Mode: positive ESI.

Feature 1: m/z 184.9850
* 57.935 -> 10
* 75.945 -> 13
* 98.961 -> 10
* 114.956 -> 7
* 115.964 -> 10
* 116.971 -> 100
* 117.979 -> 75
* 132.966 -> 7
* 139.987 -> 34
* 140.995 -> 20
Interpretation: Likely inorganic or metal-containing ion. (p = 0.80). Retention 7.0 min. CE 35.

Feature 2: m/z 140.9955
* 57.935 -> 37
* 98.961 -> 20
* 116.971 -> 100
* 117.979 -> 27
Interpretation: Likely inorganic or metal-containing ion. (p = 0.80). Retention 7.1 min. CE 35.

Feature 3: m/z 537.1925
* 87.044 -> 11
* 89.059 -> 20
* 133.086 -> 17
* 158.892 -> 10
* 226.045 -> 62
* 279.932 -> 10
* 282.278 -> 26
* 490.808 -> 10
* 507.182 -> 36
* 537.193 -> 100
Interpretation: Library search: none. Formula: undetermined. Neutral losses: CH2O to 507.182. The spectrum may be mixed. Retention 6.8 min. CE 35.

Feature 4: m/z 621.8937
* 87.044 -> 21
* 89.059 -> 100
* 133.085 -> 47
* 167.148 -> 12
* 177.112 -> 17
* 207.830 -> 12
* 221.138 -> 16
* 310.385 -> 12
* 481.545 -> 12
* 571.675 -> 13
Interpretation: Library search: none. Formula: undetermined. The spectrum may be mixed. Retention 7.0 min. CE 35.

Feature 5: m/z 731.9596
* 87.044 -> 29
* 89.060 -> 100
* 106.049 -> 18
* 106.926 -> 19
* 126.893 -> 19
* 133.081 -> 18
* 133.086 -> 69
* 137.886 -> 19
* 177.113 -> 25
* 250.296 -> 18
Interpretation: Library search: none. Formula: undetermined. The spectrum may be mixed. Retention 7.0 min. CE 35.

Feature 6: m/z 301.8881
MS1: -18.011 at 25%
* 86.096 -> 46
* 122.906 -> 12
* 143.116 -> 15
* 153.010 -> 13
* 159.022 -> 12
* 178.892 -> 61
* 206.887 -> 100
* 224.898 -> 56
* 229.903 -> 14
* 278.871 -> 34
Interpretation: Likely inorganic or metal-containing ion. (p = 0.80). Retention 7.2 min. CE 35.

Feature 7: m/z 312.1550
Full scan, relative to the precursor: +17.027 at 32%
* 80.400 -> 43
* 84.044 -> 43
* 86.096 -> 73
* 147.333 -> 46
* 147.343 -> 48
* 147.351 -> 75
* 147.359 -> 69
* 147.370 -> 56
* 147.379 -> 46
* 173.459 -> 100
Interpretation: Best ion formula, uncertain: C14H22N3O5+. Some main peaks are unassigned, so the spectrum may be mixed. Retention 7.1 min. CE 35.

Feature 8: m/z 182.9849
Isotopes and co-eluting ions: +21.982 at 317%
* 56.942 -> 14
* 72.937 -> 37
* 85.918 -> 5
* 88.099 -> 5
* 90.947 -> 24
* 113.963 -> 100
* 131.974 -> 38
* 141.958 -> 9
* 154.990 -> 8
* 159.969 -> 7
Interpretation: Likely inorganic or metal-containing ion. (p = 0.80). Retention 7.1 min. CE 35.

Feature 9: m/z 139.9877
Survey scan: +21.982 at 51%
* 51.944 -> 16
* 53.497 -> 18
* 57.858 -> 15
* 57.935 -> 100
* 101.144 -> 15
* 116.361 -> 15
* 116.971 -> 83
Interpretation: Likely inorganic or metal-containing ion. This scan alone may not settle the call. (p = 0.78). Retention 7.0 min. CE 35.

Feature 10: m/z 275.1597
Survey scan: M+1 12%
* 60.081 -> 21 = C3H10N+
* 84.044 -> 23 = C4H6NO+
* 111.926 -> 9
* 128.034 -> 100 = C5H6NO3+
* 151.144 -> 11
* 169.071 -> 11
* 208.045 -> 10
* 219.058 -> 9
* 253.185 -> 10
Interpretation: Best ion formula, uncertain: C12H23N2O5+. (p = 0.81). Retention 6.9 min. CE 35.

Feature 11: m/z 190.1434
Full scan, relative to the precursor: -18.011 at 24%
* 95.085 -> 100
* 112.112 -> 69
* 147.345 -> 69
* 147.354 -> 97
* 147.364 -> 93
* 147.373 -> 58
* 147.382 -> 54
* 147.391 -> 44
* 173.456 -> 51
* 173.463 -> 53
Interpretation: Composition C9H20NO3+; not identified further. Some main peaks are unassigned, so the spectrum may be mixed. Retention 7.1 min. CE 35.

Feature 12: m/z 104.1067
* 56.450 -> 6
* 58.065 -> 24 = C3H8N+ loss of C2H6O
* 58.450 -> 6
* 60.081 -> 60 = C3H10N+ loss of C2H4O
* 63.676 -> 6
* 104.107 -> 100 = C5H14NO+ precursor
Interpretation: [M]+ of C5H14NO; best candidate, uncertain: Choline, C[N+](C)(C)CCO. Class: Organonitrogen compounds. (p = 0.58). Retention 7.0 min. CE 35.
Ranked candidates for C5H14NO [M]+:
  Choline, C[N+](C)(C)CCO: 58%
  something else: 42%

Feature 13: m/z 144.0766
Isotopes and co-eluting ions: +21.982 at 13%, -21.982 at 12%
* 56.049 -> 18 = C3H6N+ loss of C2H4N2O2
* 57.935 -> 13
* 72.044 -> 9 = C3H6NO+ loss of C2H4N2O
* 74.060 -> 61 = C3H8NO+ loss of C2H2N2O
* 98.096 -> 20
* 114.066 -> 100 = C4H8N3O+ loss of CH2O
* 116.081 -> 11 = C4H10N3O+ loss of CO
* 116.971 -> 17
* 117.979 -> 10
* 144.076 -> 28 = C5H10N3O2+ precursor
Interpretation: Ion C5H10N3O2+, likely [M+H]+ of C5H9N3O2; structure open. (p = 0.88). Retention 7.1 min. CE 35.

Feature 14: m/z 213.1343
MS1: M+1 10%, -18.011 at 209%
* 70.065 -> 100 = C4H8N+
* 74.102 -> 4
* 112.087 -> 20 = C5H10N3+
* 194.015 -> 3
Interpretation: Best ion formula, uncertain: C9H17N4O2+. (p = 0.89). Retention 6.9 min. CE 35.
Ranked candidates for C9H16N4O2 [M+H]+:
  prop-2-ynyl 2-amino-5-(diaminomethylideneamino)pentanoate, C#CCOC(=O)C(N)CCCN=C(N)N: 8%
  C#CCNC(CCCN=C(N)N)C(=O)O: 3%
  something else: 89%

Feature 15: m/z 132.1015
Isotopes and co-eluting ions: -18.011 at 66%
* 66.882 -> 20
* 69.033 -> 24 = C4H5O+ loss of C2H9NO
* 86.096 -> 100 = C5H12N+ loss of CH2O2
* 87.044 -> 66 = C4H7O2+ loss of C2H7N
* 132.101 -> 25 = C6H14NO2+ precursor
Interpretation: Ion C6H14NO2+, likely [M+H]+ of C6H13NO2; structure open. Class: Carboxylic acids and derivatives. (p = 0.74). Retention 6.9 min. CE 35.
Ranked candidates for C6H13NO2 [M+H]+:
  2-(ethylamino)-2-methylpropanoic acid, CCNC(C)(C)C(=O)O: 14%
  something else: 86%

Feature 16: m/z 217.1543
* 55.054 -> 14 = C4H7+
* 72.081 -> 100 = C4H10N+
* 131.930 -> 7
Interpretation: [M+H]+ of C10H20N2O3; a weak lead is Valylvaline, CC(C)C(N)C(=O)NC(C(=O)O)C(C)C or something close to it. Class: Carboxylic acids and derivatives. (p = 0.51). Retention 7.2 min. CE 35.
Ranked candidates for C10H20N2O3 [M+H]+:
  Valylvaline, CC(C)C(N)C(=O)NC(C(=O)O)C(C)C: 51%
  something else: 49%

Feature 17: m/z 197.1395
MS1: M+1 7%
* 70.065 -> 100 = C4H8N+
* 112.087 -> 27 = C5H10N3+ loss of C4H7NO
* 197.139 -> 3 = C9H17N4O+ precursor
Interpretation: Ion C9H17N4O+, likely [M+H]+ of C9H16N4O; structure open. (p = 0.79). Retention 7.1 min. CE 35.

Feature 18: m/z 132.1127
* 55.054 -> 100 = C4H7+ loss of CH7N3O
* 55.906 -> 9
* 60.055 -> 48
* 73.065 -> 56 = C4H9O+ loss of CH5N3
* 86.096 -> 29
* 90.091 -> 29 = C4H12NO+ loss of CH2N2
* 114.091 -> 14
* 126.098 -> 9
* 132.113 -> 70 = C5H14N3O+ precursor
Interpretation: [M+H]+ of C5H13N3O; best candidate, uncertain: 4-Guanidino-1-butanol, N=C(N)NCCCCO. Class: Organonitrogen compounds. (p = 0.67). Retention 7.0 min. CE 35.
Ranked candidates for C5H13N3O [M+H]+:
  4-Guanidino-1-butanol, N=C(N)NCCCCO: 67%
  something else: 33%

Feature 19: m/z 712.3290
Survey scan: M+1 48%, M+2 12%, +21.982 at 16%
* 89.060 -> 11
* 136.076 -> 100
* 193.098 -> 9
* 223.109 -> 18 = C14H13N3+•
* 312.157 -> 7 = C19H22NO3+
* 429.216 -> 12
* 447.228 -> 13 = C27H31N2O4+
* 457.212 -> 12 = C28H29N2O4+
* 475.222 -> 20 = C28H31N2O5+
* 532.244 -> 70
Interpretation: Ion C34H46N7O10+, likely [M+H]+ of C34H45N7O10; structure open. (p = 0.85). Retention 6.8 min. CE 35.
Ranked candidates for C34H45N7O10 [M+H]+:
  CC(C)CC(NC(=O)C1CCC(=O)N1)C(=O)NC(CO)C(=O)NC(Cc1ccc(O)cc1)C(=O)NCC(=O)NC(Cc1ccc(O)cc1)C(N)=O (in silico): 11%
  CCC(C)C(NC(=O)C1CCC(=O)N1)C(=O)NC(CO)C(=O)NC(Cc1ccc(O)cc1)C(=O)NCC(=O)NC(Cc1ccc(O)cc1)C(N)=O (in silico): 3%
  something else: 86%

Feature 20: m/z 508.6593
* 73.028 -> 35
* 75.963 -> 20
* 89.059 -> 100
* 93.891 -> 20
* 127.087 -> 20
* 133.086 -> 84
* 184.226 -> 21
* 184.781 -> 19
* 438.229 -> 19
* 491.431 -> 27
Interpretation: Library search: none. Formula: undetermined. The spectrum may be mixed. Retention 7.0 min. CE 35.

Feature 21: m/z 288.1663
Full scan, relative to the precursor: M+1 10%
* 70.065 -> 42 = C4H8N+
* 82.961 -> 12
* 112.086 -> 20 = C5H10N3+
* 115.086 -> 21 = C5H11N2O+
* 130.086 -> 37 = C6H12NO2+
* 154.008 -> 11
* 172.108 -> 46 = C7H14N3O2+
* 201.122 -> 13 = C9H17N2O3+ loss of C2H5N3O
* 219.255 -> 12
* 288.166 -> 100 = C11H22N5O4+ precursor
Interpretation: Ion C11H22N5O4+, likely [M+H]+ of C11H21N5O4; structure open. Class: Carboxylic acids and derivatives. This scan alone may not settle the call. (p = 0.90). Retention 7.0 min. CE 35.

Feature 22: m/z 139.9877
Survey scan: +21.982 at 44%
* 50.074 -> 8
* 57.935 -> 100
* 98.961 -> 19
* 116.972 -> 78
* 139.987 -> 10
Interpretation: Likely inorganic or metal-containing ion. (p = 0.80). Retention 7.1 min. CE 35.

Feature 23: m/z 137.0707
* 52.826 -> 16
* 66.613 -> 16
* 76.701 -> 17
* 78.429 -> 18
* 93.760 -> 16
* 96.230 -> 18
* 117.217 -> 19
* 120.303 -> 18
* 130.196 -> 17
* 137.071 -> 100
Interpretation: Composition C7H9N2O+; not identified further. This scan alone may not settle the call. Some main peaks are unassigned, so the spectrum may be mixed. The spectrum may be mixed. Retention 7.0 min. CE 35.

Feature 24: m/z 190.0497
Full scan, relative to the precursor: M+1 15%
* 82.118 -> 4
* 89.039 -> 5 = C7H5+
* 116.049 -> 11 = C8H6N+ loss of C2H2O3
* 120.070 -> 5
* 162.055 -> 100 = C9H8NO2+ loss of CO
* 190.049 -> 21 = C10H8NO3+ precursor
Interpretation: [M+H]+ of C10H7NO3; best candidate, uncertain: Kynurenic acid, O=C(O)c1cc(=O)c2ccccc2[nH]1. (p = 0.64). Retention 7.1 min. CE 35.
Ranked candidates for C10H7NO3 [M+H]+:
  Kynurenic acid, O=C(O)c1cc(=O)c2ccccc2[nH]1: 64%
  8-hydroxy-2-quinolinecarboxylic acid, O=C(O)c1ccc2cccc(O)c2n1: 5%
  something else: 31%

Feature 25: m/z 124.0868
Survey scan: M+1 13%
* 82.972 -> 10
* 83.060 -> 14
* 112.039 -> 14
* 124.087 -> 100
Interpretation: Best ion formula, uncertain: C6H10N3+. Retention 7.0 min. CE 35.

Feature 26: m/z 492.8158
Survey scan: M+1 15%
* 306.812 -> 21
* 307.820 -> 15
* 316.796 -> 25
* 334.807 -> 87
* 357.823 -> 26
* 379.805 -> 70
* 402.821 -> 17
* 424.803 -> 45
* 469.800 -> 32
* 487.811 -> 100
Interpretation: Likely inorganic or metal-containing ion. (p = 0.80). Retention 7.1 min. CE 35.

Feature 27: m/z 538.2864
* 89.059 -> 74 = C4H9O2+
* 133.086 -> 37 = C6H13O3+
* 136.075 -> 61 = C8H10NO+
* 165.054 -> 30 = C9H9O3+
* 177.112 -> 29 = C8H17O4+
* 182.081 -> 93 = C9H12NO3+
* 223.108 -> 36 = C11H15N2O3+
* 269.113 -> 100 = C12H17N2O5+
* 312.154 -> 34 = C14H22N3O5+
* 493.229 -> 28
Interpretation: Ion C25H40N5O8+, likely [M+NH4]+ of C25H36N4O8; structure open. (p = 0.83) The spectrum may be mixed. Retention 6.9 min. CE 35.

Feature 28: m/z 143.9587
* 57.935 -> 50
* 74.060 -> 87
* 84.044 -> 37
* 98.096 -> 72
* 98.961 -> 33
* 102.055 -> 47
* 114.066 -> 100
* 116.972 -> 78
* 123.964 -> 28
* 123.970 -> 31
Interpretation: Likely inorganic or metal-containing ion. This scan alone may not settle the call. (p = 0.78). Retention 7.1 min. CE 35.

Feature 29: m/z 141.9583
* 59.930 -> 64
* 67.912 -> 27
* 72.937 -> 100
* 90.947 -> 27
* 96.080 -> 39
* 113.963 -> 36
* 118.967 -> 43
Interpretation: Likely inorganic or metal-containing ion. (p = 0.80) The spectrum may be mixed. Retention 7.2 min. CE 35.

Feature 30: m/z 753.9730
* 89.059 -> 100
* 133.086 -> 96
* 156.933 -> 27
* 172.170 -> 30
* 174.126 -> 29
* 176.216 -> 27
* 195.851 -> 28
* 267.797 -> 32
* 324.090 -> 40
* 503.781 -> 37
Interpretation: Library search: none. Formula: undetermined. The spectrum may be mixed. Retention 6.9 min. CE 35.

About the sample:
MS platform: Obitrap ID-X Tribrid
Study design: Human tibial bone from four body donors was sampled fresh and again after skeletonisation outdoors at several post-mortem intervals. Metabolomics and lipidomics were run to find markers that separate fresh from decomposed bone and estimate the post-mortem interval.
Method: HILIC, positive ESI, metabolomics
Run type: pooled QC
Sample: material: Bone
Data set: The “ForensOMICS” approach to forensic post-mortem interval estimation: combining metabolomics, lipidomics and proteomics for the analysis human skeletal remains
